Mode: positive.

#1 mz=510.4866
{123.0413, 9} {216.9232, 9} {236.2377, 97} [C16H30N+] {237.2441, 10}
{264.2692, 79} [C18H34N+] {282.2838, 12} {283.1738, 8} {283.2689, 12}
{295.8775, 11} {474.4749, 9} {475.4740, 9} {492.4793, 100}
{493.4861, 32} {494.4797, 15}
ID: Ion formula C32H64NO3+; adduct and structure open. This scan alone may not settle the call. Confidence 0.96. Observed at 554 s.

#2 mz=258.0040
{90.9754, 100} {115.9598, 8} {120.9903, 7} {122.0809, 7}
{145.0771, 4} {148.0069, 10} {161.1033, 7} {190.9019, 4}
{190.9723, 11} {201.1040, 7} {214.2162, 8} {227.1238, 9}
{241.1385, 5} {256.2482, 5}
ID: Likely inorganic or metal-containing ion. Confidence 0.80. Observed at 554 s.

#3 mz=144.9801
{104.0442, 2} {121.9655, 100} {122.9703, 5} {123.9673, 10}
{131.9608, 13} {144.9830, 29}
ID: Likely inorganic or metal-containing ion. Confidence 0.80. Observed at 554 s.

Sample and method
Organism: Homo sapiens
Instrument: impact
Preparation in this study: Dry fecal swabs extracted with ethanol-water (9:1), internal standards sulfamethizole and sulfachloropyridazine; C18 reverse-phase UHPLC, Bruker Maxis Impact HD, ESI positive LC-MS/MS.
Time: day 12
Material: feces
Clinical group: healthy
Method: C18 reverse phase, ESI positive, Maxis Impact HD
Extract: ethanol-water (9:1)
Dataset: Malawi Legume Study
Tags: Stool, metabolomics
Accession: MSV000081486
